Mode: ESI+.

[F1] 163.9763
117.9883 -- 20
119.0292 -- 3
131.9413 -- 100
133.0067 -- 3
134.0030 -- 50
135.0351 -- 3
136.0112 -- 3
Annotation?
Likely inorganic or metal-containing ion. This scan alone may not settle the call. Retention 1023 s.

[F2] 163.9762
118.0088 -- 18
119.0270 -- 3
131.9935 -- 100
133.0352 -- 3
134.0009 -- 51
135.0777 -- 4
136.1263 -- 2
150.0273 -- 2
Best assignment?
Likely inorganic or metal-containing ion. This scan alone may not settle the call. Retention 1025 s.

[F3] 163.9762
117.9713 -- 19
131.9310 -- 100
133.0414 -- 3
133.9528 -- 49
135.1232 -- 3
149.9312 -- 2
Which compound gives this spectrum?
Likely inorganic or metal-containing ion. This scan alone may not settle the call. Retention 1024 s.

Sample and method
Instrument: LTQ Orbitrap Velos (Thermo Scientific)
Run type: pooled QC
Dataset: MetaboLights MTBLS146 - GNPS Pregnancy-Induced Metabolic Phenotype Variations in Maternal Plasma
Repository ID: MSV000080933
